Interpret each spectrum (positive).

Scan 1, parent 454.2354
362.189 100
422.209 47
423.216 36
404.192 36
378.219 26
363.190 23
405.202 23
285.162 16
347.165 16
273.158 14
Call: Neutral losses: CH4O to 422.209. Observed at 5.4 min.

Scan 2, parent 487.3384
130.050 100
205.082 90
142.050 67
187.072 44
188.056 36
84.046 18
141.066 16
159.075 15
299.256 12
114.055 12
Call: Ion C25H47N2O7+, likely [M+H]+ of C25H46N2O7; structure open. Class: Carboxylic acids and derivatives. Confidence 0.81. Observed at 5.7 min.
Chance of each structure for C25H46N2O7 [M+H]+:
CCCCCCC(O)CCCCCCCCCCC(=O)NC(CCC(=O)NCC(=O)O)C(=O)O (in silico) 17%
not listed 83%
Peak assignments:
205.082 C7H13N2O5+
188.056 C7H10NO5+
187.072 C7H11N2O4+
142.050 C6H8NO3+
141.066 C6H9N2O2+
130.050 C5H8NO3+
114.055 C5H8NO2+
84.046 C4H6NO+

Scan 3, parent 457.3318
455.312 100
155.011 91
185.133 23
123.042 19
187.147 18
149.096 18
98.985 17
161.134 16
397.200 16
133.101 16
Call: The ion is C29H45O4+. A better scan would help confirm this. Observed at 6.3 min.

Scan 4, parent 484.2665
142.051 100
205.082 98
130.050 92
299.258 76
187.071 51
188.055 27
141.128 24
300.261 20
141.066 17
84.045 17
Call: A weak lead: LPS 15:0, C21H42NO9P, [M+H]+. A better scan would help confirm this. Confidence 0.53. Observed at 5.9 min.
Peak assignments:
299.258 C18H35O3+
188.055 C7H10NO5+
142.051 C6H8NO3+
141.128 C9H17O+
130.050 C5H8NO3+
84.045 C4H6NO+

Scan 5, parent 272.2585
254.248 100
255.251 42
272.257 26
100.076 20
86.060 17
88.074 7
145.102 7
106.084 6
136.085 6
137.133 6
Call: Ion C16H34NO2+, likely [M+H]+ of C16H33NO2; structure open. Confidence 0.79. Observed at 5.2 min.
Chance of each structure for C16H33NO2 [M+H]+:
CCCCCCCCCCCCN1CCOC(O)C1 (in silico) 11%
not listed 89%
Peak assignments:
272.257 C16H34NO2+ (precursor)
254.248 C16H32NO+
137.133 C10H17+
100.076 C5H10NO+
86.060 C4H8NO+

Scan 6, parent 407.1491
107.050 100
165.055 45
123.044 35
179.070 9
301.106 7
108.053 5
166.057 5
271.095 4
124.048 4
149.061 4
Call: Ion C24H23O6+, likely [M+H]+ of C24H22O6; structure open. Confidence 0.78. Observed at 5.0 min.
Peak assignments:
179.070 C10H11O3+
165.055 C9H9O3+
107.050 C7H7O+

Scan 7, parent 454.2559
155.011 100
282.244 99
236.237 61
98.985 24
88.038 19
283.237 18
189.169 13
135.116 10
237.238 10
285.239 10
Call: A weak lead: LPS O-14:1, C20H40NO8P, [M+H]+. Confidence 0.68. Observed at 5.8 min.
Peak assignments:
282.244 C17H32NO2+
236.237 C16H30N+
155.011 C3H8O5P+
98.985 H4O4P+

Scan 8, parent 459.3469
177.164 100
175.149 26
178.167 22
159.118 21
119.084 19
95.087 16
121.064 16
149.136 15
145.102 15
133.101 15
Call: Ion C29H47O4+, likely [M+H]+ of C29H46O4; structure open. Class: Prenol lipids. Confidence 0.86. Observed at 5.5 min.
Peak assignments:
177.164 C13H21+
175.149 C13H19+
159.118 C12H15+
145.102 C11H13+
133.101 C10H13+
95.087 C7H11+

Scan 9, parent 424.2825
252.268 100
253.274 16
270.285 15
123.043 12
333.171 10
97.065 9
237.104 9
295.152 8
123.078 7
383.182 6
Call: Best ion formula, uncertain: C20H43NO6P+. A better scan would help confirm this. Confidence 0.78. Observed at 6.0 min.
Peak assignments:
252.268 C17H34N+
97.065 C6H9O+

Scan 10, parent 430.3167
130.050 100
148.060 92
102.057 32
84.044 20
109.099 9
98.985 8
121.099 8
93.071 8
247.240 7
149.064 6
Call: [M+H]+ of C23H43NO6; a weak lead is 2-(12-hydroxyoctadecanoylamino)pentanedioic acid, CCCCCCC(O)CCCCCCCCCCC(=O)NC(CCC(=O)O)C(=O)O or something close to it. Class: Carboxylic acids and derivatives. Confidence 0.53. Observed at 6.0 min.
Chance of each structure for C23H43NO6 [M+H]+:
2-(12-hydroxyoctadecanoylamino)pentanedioic acid, CCCCCCC(O)CCCCCCCCCCC(=O)NC(CCC(=O)O)C(=O)O 33%
3-hydroxyoctadecanoyl glutamic acid, CCCCCCCCCCCCCCCC(O)CC(=O)NC(CCC(=O)O)C(=O)O (in silico) 6%
not listed 61%
Peak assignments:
148.060 C5H10NO4+
130.050 C5H8NO3+
93.071 C7H9+
84.044 C4H6NO+

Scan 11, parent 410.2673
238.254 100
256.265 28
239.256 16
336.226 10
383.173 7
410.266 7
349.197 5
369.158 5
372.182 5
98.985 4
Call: Probably LPE O-14:1, C19H40NO6P, as [M+H]+. A better scan would help confirm this. Confidence 0.88. Observed at 5.8 min.
Peak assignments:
410.266 C19H41NO6P+ (precursor)
256.265 C16H34NO+
238.254 C16H32N+
98.985 H4O4P+

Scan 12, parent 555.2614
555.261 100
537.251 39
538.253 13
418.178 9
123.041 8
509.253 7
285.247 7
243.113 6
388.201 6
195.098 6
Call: Best ion formula, uncertain: C32H35N4O5+. Confidence 0.53. Observed at 5.6 min.
Peak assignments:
555.261 C32H35N4O5+ (precursor)
537.251 C32H33N4O4+
509.253 C31H33N4O3+
418.178 C24H24N3O4+
388.201 C24H26N3O2+
243.113 C14H15N2O2+
195.098 C6H15N2O5+

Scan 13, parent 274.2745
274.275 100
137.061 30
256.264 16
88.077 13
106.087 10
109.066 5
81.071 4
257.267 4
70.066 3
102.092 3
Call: The ion is C16H36NO2+. Confidence 1.00. Observed at 5.1 min.
Peak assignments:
274.275 C16H36NO2+ (precursor)
256.264 C16H34NO+
81.071 C6H9+

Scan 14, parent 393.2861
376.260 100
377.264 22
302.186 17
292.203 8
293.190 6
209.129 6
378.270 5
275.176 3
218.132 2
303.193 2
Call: [M+NH4]+ of C21H33N3O3; best candidate, uncertain: CC(C)(C)C(=O)Nc1cc(NC(=O)C(C)(C)C)cc(NC(=O)C(C)(C)C)c1. Confidence 0.67. Observed at 5.4 min.
Chance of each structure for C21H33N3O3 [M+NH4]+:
CC(C)(C)C(=O)Nc1cc(NC(=O)C(C)(C)C)cc(NC(=O)C(C)(C)C)c1 67%
N-[3,5-bis(2-methylbutanoylamino)phenyl]-2-methylbutanamide, CCC(C)C(=O)Nc1cc(NC(=O)C(C)CC)cc(NC(=O)C(C)CC)c1 5%
not listed 28%
Peak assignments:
376.260 C21H34N3O3+
292.203 C16H26N3O2+
209.129 C11H17N2O2+

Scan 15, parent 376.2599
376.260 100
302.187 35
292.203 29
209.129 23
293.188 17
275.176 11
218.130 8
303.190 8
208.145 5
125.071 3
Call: Likely CC(C)(C)C(=O)Nc1cc(NC(=O)C(C)(C)C)cc(NC(=O)C(C)(C)C)c1 (C21H33N3O3, [M+H]+). Class: Benzene and substituted derivatives. Confidence 0.71. Observed at 5.4 min.
Chance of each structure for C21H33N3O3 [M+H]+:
CC(C)(C)C(=O)Nc1cc(NC(=O)C(C)(C)C)cc(NC(=O)C(C)(C)C)c1 71%
not listed 29%
Peak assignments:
376.260 C21H34N3O3+ (precursor)
302.187 C17H24N3O2+
293.188 C16H25N2O3+
292.203 C16H26N3O2+ (*Nc1cc(NC(=O)C(C)(C)C)cc(NC(=O)C(C)(C)C)c1)
275.176 C16H23N2O2+ (*c1cc(NC(=O)C(C)(C)C)cc(NC(=O)C(C)(C)C)c1)
218.130 C12H16N3O+
209.129 C11H17N2O2+
208.145 C11H18N3O+
125.071 C6H9N2O+

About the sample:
Species: Ceratotherium simum simum
Instrument: maXis
Study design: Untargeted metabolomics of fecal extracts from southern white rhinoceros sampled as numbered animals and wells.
Material: feces
Method: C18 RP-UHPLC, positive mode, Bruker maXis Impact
Extract: methanol
Data set: SD Zoo - TheWilds - Maxis
